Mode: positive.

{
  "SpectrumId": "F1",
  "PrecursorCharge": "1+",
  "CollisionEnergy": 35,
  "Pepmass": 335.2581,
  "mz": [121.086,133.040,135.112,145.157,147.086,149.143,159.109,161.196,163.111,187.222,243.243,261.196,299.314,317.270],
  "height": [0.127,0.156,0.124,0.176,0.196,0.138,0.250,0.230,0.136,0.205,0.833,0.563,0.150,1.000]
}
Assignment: Tentative composition C21H35O3+. This scan alone may not settle the call. Some main peaks are unassigned, so the spectrum may be mixed. Elutes at 47.6 min.

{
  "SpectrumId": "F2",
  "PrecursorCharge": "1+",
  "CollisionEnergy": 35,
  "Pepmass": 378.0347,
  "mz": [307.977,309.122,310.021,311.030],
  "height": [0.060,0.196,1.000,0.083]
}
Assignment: Reads as inorganic or metal-containing ion. This scan alone may not settle the call. Confidence 0.78. Elutes at 47.5 min.

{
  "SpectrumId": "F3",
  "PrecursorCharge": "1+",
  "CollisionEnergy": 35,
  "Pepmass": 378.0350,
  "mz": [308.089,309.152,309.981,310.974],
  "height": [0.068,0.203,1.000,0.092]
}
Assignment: Reads as inorganic or metal-containing ion. Confidence 0.80. Elutes at 47.6 min.

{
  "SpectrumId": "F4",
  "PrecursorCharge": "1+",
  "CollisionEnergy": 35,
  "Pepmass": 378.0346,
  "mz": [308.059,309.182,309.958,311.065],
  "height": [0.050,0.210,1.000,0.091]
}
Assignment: Reads as inorganic or metal-containing ion. This scan alone may not settle the call. Confidence 0.78. Elutes at 47.4 min.

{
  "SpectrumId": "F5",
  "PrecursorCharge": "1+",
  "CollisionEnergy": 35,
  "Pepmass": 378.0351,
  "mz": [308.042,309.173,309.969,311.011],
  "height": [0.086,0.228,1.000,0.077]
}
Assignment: Reads as inorganic or metal-containing ion. This scan alone may not settle the call. Confidence 0.78. Elutes at 47.2 min.

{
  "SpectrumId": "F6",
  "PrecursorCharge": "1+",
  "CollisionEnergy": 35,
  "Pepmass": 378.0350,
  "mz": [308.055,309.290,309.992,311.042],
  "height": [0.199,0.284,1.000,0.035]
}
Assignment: Reads as inorganic or metal-containing ion. This scan alone may not settle the call. Confidence 0.78. Elutes at 47.5 min.

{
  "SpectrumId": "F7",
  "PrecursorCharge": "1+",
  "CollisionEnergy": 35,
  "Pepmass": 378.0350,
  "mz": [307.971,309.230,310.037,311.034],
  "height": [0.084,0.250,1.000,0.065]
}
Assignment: Reads as inorganic or metal-containing ion. This scan alone may not settle the call. Confidence 0.78. Elutes at 47.5 min.

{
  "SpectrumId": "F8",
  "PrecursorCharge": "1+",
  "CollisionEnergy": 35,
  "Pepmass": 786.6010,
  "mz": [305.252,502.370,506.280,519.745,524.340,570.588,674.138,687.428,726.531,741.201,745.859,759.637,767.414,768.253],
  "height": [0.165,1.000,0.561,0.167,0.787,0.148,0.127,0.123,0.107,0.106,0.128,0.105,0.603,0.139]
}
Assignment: Tentative composition C44H85NO8P+. Some main peaks are unassigned, so the spectrum may be mixed. Elutes at 47.4 min.

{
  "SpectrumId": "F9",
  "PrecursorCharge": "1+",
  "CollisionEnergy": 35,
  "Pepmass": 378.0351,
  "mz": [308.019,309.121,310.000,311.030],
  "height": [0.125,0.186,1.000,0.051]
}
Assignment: Reads as inorganic or metal-containing ion. This scan alone may not settle the call. Confidence 0.78. Elutes at 47.6 min.

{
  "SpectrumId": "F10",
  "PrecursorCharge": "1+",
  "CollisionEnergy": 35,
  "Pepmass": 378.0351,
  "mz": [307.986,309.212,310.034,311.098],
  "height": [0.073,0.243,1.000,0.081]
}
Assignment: Reads as inorganic or metal-containing ion. This scan alone may not settle the call. Confidence 0.78. Elutes at 47.6 min.

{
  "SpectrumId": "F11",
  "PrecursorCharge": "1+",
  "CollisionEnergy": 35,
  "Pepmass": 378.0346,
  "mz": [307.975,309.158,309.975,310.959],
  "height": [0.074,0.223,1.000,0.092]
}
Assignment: Reads as inorganic or metal-containing ion. Confidence 0.80. Elutes at 47.4 min.

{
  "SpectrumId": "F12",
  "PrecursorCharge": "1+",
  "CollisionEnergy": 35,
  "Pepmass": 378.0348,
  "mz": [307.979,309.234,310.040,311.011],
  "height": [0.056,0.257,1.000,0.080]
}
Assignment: Reads as inorganic or metal-containing ion. This scan alone may not settle the call. Confidence 0.78. Elutes at 47.4 min.

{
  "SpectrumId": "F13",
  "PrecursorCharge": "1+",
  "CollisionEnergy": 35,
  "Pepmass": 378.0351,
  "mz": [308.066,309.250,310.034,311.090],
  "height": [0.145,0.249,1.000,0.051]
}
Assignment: Reads as inorganic or metal-containing ion. This scan alone may not settle the call. Confidence 0.78. Elutes at 47.3 min.

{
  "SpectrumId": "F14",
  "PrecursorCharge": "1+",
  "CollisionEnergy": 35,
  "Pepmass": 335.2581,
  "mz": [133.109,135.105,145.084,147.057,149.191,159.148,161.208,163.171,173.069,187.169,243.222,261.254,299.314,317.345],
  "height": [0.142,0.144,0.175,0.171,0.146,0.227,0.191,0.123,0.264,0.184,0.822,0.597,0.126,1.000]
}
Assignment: Tentative composition C21H35O3+. This scan alone may not settle the call. Some main peaks are unassigned, so the spectrum may be mixed. Elutes at 47.6 min.

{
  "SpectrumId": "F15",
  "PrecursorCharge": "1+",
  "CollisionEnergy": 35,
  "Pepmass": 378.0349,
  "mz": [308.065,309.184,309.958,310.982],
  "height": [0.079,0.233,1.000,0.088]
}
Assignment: Reads as inorganic or metal-containing ion. This scan alone may not settle the call. Confidence 0.78. Elutes at 47.3 min.

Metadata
Listed for the study as a whole: Jatropha curcas, blank sample
Mass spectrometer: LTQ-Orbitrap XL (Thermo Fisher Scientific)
Sample: tissue: fruit; dev stage: stage 1 (female flower-buds); organism: Jatropha curcas
Dataset: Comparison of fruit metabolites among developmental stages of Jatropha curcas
